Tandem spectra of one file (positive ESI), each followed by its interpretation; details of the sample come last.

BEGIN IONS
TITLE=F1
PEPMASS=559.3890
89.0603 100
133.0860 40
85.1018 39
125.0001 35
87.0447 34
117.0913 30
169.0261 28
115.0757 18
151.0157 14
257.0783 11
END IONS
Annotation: Fragments with one fitting formula: 117.0913 C6H13O2+, 115.0757 C6H11O2+, 89.0603 C4H9O2+, 87.0447 C4H7O2+, 85.1018 C6H13+. Elutes at 36.3 min.

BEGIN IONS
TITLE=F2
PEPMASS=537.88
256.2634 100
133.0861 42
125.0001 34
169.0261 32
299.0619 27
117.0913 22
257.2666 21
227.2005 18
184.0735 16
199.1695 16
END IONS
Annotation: Fragments with one fitting formula: 117.0913 C6H13O2+. Elutes at 36.3 min.

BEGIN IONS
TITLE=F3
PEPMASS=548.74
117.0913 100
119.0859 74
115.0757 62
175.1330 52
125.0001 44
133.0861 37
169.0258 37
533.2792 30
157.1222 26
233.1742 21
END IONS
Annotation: Fragments with one fitting formula: 169.0258 C6H5N2O4+, 119.0859 C9H11+, 117.0913 C6H13O2+, 115.0757 C6H11O2+. Elutes at 36.3 min.

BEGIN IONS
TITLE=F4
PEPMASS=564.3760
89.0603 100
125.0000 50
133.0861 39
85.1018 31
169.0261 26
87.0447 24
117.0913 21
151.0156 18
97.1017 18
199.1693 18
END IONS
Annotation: Fragments with one fitting formula: 117.0913 C6H13O2+, 97.1017 C7H13+, 89.0603 C4H9O2+, 87.0447 C4H7O2+, 85.1018 C6H13+. Elutes at 36.3 min.

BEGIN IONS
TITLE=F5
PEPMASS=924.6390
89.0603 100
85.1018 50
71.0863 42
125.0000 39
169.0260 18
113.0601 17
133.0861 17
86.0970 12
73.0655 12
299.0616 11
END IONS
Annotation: Fragments with one fitting formula: 113.0601 C6H9O2+, 89.0603 C4H9O2+, 86.0970 C5H12N+, 85.1018 C6H13+, 73.0655 C4H9O+, 71.0863 C5H11+. Elutes at 36.3 min.

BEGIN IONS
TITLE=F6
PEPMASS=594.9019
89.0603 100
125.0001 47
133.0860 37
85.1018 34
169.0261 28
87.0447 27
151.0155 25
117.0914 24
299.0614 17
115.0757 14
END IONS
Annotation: Fragments with one fitting formula: 117.0914 C6H13O2+, 115.0757 C6H11O2+, 89.0603 C4H9O2+, 87.0447 C4H7O2+, 85.1018 C6H13+. Elutes at 36.4 min.

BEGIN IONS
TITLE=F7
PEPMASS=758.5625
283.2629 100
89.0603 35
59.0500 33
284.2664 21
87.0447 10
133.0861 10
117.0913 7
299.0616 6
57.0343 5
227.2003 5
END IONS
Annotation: Fragments with one fitting formula: 117.0913 C6H13O2+, 89.0603 C4H9O2+, 87.0447 C4H7O2+, 59.0500 C3H7O+, 57.0343 C3H5O+. Elutes at 36.4 min.

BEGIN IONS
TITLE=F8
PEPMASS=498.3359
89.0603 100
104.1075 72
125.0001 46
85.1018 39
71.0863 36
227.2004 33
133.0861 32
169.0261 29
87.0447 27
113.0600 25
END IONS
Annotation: Fragments with one fitting formula: 113.0600 C6H9O2+, 104.1075 C5H14NO+, 89.0603 C4H9O2+, 87.0447 C4H7O2+, 85.1018 C6H13+, 71.0863 C5H11+. Elutes at 36.4 min.

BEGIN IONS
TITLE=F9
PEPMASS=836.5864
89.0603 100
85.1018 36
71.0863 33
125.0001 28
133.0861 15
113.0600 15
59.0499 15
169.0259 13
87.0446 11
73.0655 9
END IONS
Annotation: Fragments with one fitting formula: 113.0600 C6H9O2+, 89.0603 C4H9O2+, 87.0446 C4H7O2+, 85.1018 C6H13+, 73.0655 C4H9O+, 71.0863 C5H11+, 59.0499 C3H7O+. Elutes at 36.4 min.

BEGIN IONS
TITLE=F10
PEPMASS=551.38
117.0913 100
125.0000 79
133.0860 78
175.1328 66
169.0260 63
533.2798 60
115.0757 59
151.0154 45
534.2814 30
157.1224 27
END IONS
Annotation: Fragments with one fitting formula: 117.0913 C6H13O2+, 115.0757 C6H11O2+. Elutes at 36.4 min.

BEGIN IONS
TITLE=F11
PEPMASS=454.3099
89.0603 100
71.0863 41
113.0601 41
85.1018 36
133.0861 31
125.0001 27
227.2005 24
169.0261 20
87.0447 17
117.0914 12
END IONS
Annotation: Fragments with one fitting formula: 117.0914 C6H13O2+, 113.0601 C6H9O2+, 89.0603 C4H9O2+, 87.0447 C4H7O2+, 85.1018 C6H13+, 71.0863 C5H11+. Elutes at 36.4 min.

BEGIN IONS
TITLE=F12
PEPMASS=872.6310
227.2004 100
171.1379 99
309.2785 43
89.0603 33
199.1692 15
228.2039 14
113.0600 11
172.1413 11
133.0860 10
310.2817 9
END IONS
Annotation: Fragments with one fitting formula: 113.0600 C6H9O2+, 89.0603 C4H9O2+. Elutes at 36.4 min.

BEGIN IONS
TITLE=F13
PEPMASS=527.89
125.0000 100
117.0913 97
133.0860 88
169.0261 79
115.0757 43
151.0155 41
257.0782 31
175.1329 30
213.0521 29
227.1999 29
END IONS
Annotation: Fragments with one fitting formula: 117.0913 C6H13O2+, 115.0757 C6H11O2+. Elutes at 36.4 min.

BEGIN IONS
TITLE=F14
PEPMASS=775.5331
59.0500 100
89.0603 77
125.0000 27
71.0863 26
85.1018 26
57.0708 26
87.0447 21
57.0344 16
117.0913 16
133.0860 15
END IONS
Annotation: Fragments with one fitting formula: 117.0913 C6H13O2+, 89.0603 C4H9O2+, 87.0447 C4H7O2+, 85.1018 C6H13+, 71.0863 C5H11+, 59.0500 C3H7O+, 57.0708 C4H9+, 57.0344 C3H5O+. Elutes at 36.4 min.

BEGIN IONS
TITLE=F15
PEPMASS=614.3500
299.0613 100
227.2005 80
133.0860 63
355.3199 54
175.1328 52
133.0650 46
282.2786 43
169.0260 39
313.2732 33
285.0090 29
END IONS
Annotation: No confident match or formula. Elutes at 36.4 min.

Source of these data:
Organism: Theonella swinhoei
Instrument: Q Exactive
Preparation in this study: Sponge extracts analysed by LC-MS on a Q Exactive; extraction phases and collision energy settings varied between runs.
Title: Theonella swinhoei (white chemotype)
